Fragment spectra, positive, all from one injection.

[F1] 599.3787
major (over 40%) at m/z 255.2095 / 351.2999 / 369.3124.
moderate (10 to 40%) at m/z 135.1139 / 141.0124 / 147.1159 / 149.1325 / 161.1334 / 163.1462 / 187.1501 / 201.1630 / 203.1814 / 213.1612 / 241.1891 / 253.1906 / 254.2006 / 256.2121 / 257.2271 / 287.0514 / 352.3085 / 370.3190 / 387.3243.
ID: Small ions: 163.1462 C12H19+, 147.1159 C11H15+. Observed at 265 s.

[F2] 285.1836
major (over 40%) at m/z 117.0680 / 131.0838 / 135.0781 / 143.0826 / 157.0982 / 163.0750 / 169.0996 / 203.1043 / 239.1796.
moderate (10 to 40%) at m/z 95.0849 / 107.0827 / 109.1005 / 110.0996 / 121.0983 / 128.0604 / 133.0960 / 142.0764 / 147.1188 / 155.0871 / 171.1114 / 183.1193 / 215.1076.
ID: Small ions: 169.0996 C13H13+, 131.0838 C10H11+, 109.1005 C8H13+, 95.0849 C7H11+. Observed at 308 s.

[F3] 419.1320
major (over 40%) at m/z 389.0850 [C19H17O9+ loss of C2H6].
moderate (10 to 40%) at m/z 371.0744 [C19H15O8+ loss of C2H8O] / 390.0882 / 404.1074 [C20H20O9+•] / 419.1299 [C21H23O9+ (precursor)].
minor (up to 10%) at m/z 343.0775 [C18H15O7+ loss of C3H8O2] / 361.0879 [C18H17O8+ loss of C3H6O] / 374.0635 / 386.0942 / 391.0910 / 403.1025.
ID: Tentatively 7-Hydroxy-3,3',4',5,6,8-hexamethoxyflavone, COc1ccc(-c2oc3c(OC)c(O)c(OC)c(OC)c3c(=O)c2OC)cc1OC or a related isomer (C21H22O9, [M+H]+). Class: Flavonoids. Observed at 266 s.
Chance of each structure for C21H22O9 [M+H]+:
- COc1ccc(-c2oc3c(OC)c(OC)c(OC)c(O)c3c(=O)c2OC)cc1OC, p=0.30
- Natsudaidain, COc1ccc(-c2oc3c(OC)c(OC)c(OC)c(OC)c3c(=O)c2O)cc1OC, p=0.07
- 7-Hydroxy-3,3',4',5,6,8-hexamethoxyflavone, COc1ccc(-c2oc3c(OC)c(O)c(OC)c(OC)c3c(=O)c2OC)cc1OC, p=0.05
- Gardenin A, COc1cc(-c2cc(=O)c3c(O)c(OC)c(OC)c(OC)c3o2)cc(OC)c1OC, p=0.03
- other, p=0.55

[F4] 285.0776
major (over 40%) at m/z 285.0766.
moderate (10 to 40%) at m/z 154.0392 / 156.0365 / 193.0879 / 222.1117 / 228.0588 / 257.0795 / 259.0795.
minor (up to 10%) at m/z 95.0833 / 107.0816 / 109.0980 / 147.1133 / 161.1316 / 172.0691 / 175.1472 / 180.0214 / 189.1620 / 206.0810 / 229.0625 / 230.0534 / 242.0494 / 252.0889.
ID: C16H14ClN2O+; most likely C16H13ClN2O as [M+H]+. No structure assigned. Observed at 288 s.

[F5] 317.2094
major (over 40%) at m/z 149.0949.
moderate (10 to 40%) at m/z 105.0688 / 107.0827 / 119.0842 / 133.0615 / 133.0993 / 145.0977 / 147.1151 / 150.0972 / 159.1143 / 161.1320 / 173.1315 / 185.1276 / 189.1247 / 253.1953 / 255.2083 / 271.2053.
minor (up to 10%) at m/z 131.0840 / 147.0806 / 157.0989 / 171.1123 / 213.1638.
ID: Candidate ion formulas, none certain: C20H29O3+ 0.91. If C20H29O3+: fragments: 255.2083 C19H27+, 173.1315 C13H17+, 161.1320 C12H17+, 149.0949 C10H13O+, 147.1151 C11H15+, 133.0993 C10H13+, 131.0840 C10H11+, 119.0842 C9H11+, 105.0688 C8H9+. Observed at 260 s.

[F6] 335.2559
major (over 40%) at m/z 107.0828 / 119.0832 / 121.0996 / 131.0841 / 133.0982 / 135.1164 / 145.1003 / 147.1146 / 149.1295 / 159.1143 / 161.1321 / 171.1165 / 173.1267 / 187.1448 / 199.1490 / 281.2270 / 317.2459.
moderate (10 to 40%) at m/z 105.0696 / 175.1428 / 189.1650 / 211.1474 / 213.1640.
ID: Ion formula probably C21H35O3+. This spectrum alone may not be enough to confirm it. Much of the strong signal is not assigned to this ion. Observed at 289 s.

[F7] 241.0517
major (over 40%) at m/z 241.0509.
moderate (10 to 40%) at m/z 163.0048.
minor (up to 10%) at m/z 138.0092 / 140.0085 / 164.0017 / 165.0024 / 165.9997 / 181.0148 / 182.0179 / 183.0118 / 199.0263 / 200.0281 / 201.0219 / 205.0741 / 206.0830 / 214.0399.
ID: Losses from the precursor: HCl to 205.0741, C6H6 to 163.0048. Observed at 311 s.

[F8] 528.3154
major (over 40%) at m/z 281.2235 [C21H29+] / 299.2354 [C21H31O+] / 317.2470 [C21H33O2+].
moderate (10 to 40%) at m/z 135.1142 / 257.2249 [C19H29+] / 300.2401 / 318.2491 / 335.2529.
minor (up to 10%) at m/z 141.0161 / 145.0973 / 147.1175 / 161.1316 [C12H17+] / 165.1263 [C11H17O+] / 171.1182 / 187.1475 [C14H19+] / 191.1433 / 199.1459 [C15H19+] / 217.1576 [C15H21O+] / 235.1679 [C15H23O2+] / 282.2300 / 283.2363 / 291.2255.
ID: Ion formula probably C27H46NO9+. Observed at 289 s.
Chance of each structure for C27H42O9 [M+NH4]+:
- 17alpha-hydroxypregnanolone glucuronide, CC(=O)C1(O)CCC2C3CCC4CC(OC5OC(C(=O)O)C(O)C(O)C5O)CCC4(C)C3CCC21C, p=0.14
- other, p=0.86

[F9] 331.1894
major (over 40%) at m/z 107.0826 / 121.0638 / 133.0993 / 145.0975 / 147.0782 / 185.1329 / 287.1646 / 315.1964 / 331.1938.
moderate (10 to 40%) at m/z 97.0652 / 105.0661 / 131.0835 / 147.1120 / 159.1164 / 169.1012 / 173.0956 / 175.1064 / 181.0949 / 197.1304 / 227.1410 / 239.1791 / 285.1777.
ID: Losses from the precursor: C6H10O4 to 185.1329. Small ions: 159.1164 C12H15+, 133.0993 C10H13+. Observed at 269 s.

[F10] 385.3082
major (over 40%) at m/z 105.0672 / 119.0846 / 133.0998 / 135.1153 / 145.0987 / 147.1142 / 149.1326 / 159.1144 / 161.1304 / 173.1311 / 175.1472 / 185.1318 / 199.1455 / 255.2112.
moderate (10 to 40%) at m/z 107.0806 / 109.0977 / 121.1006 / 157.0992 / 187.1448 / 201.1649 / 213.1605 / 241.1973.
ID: Ion formula C26H41O2+; adduct and structure open. Observed at 289 s.

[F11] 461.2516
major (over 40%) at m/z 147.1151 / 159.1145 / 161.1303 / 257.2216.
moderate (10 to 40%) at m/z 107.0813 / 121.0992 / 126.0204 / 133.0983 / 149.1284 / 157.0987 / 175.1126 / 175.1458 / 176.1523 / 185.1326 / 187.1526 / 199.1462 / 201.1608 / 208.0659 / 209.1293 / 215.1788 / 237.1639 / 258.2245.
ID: Small ions: 161.1303 C12H17+, 147.1151 C11H15+. Observed at 270 s.

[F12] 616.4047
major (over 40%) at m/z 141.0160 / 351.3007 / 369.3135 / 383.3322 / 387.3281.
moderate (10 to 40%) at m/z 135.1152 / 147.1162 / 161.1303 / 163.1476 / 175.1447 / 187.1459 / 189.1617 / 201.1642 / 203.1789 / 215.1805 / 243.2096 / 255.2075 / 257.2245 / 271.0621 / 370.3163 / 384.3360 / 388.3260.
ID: Small ions: 163.1476 C12H19+, 147.1162 C11H15+, 135.1152 C10H15+. Observed at 302 s.

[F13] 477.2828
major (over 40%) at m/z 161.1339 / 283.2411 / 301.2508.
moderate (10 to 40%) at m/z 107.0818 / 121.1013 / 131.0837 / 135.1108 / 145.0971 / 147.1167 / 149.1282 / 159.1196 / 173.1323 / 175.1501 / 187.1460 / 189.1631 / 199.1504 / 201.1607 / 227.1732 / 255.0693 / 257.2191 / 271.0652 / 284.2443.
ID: Losses from the precursor: C6H8O6 to 301.2508. Small ions: 147.1167 C11H15+, 135.1108 C5H15N2O2+, 131.0837 C10H11+. Observed at 297 s.

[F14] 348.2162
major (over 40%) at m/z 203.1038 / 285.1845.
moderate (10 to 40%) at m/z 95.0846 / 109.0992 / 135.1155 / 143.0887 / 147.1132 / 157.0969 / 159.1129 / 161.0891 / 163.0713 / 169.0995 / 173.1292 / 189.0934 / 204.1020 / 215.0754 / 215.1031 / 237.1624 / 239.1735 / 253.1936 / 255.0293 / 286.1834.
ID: Ion formula probably C20H30NO4+. Much of the strong signal is not assigned to this ion. Observed at 308 s.

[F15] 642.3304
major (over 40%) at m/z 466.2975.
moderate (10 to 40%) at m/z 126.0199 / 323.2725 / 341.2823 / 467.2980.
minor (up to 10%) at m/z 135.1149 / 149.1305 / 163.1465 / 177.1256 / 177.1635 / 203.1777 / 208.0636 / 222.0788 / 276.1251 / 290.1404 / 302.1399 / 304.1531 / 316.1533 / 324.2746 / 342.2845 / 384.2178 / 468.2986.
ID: Losses from the precursor: C6H8O6 to 466.2975. Small ions: 163.1465 C12H19+, 149.1305 C11H17+. Observed at 280 s.

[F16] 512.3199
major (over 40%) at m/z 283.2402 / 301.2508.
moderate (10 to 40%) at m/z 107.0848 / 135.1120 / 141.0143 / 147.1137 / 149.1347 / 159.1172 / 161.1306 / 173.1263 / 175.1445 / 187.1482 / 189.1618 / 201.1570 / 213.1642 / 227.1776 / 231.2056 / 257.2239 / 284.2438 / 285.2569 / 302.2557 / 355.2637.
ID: Small ions: 161.1306 C12H17+, 107.0848 C8H11+. Observed at 297 s.

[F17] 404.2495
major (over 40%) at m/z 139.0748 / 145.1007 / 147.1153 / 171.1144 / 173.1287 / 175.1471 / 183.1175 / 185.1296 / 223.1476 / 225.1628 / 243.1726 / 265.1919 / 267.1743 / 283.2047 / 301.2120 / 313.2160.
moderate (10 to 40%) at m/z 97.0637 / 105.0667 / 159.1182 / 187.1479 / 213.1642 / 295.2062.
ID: Small ions: 147.1153 C11H15+, 145.1007 C11H13+. Observed at 284 s.

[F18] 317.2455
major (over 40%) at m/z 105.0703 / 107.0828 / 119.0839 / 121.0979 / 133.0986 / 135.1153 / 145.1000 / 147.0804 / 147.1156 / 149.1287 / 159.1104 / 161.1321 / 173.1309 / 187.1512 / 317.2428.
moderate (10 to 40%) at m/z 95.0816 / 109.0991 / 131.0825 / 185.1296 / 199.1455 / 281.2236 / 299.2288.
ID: Losses from the precursor: 2 H2O to 281.2236. Small ions: 173.1309 C13H17+, 161.1321 C12H17+, 147.1156 C11H15+, 145.1000 C11H13+, 135.1153 C10H15+, 119.0839 C9H11+. Observed at 269 s.

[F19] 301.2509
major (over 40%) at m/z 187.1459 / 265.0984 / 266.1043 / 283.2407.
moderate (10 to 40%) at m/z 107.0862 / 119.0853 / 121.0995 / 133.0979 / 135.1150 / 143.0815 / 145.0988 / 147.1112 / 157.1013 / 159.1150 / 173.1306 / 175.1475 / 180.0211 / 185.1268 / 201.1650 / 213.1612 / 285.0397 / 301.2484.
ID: Ion formula probably C21H33O+. Observed at 285 s.

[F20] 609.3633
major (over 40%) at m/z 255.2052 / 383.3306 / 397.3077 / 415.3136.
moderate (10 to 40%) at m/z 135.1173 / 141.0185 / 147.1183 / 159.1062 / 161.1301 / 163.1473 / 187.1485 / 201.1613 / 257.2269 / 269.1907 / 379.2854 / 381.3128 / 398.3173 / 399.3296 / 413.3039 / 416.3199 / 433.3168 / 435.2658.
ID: Ion formula probably C33H53O10+. This scan alone may not settle the call. Observed at 284 s.

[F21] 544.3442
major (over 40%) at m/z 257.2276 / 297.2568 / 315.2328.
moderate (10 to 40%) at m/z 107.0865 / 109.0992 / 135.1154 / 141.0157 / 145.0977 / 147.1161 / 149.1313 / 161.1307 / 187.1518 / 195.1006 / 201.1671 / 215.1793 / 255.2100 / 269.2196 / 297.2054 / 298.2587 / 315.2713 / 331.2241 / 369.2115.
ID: Ion formula probably C28H50NO9+. Observed at 286 s.

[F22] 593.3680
major (over 40%) at m/z 381.3152 / 399.3233 [C27H43O2+].
moderate (10 to 40%) at m/z 109.0629 / 135.1161 [C10H15+] / 141.0179 [C6H5O4+] / 147.1149 [C11H15+] / 155.0321 [C7H7O4+] / 161.1322 [C12H17+] / 173.1306 [C13H17+] / 177.1251 [C12H17O+] / 187.1485 / 203.1441 / 215.1425 [C15H19O+] / 257.2207 / 269.1888 [C19H25O+] / 271.2044 [C19H27O+] / 363.3020 [C27H39+] / 382.3166 / 400.3261.
minor (up to 10%) at m/z 97.0643 [C6H9O+] / 159.1154 [C12H15+] / 217.1576 [C15H21O+].
ID: Ion formula probably C33H53O9+. This scan alone may not settle the call. Observed at 312 s.

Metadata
Source given for the study: animalia
Mass spectrometer: maXis
Preparation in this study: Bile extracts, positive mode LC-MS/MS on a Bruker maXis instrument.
Material: bile
Method: positive mode LC-MS/MS, maXis
Dataset: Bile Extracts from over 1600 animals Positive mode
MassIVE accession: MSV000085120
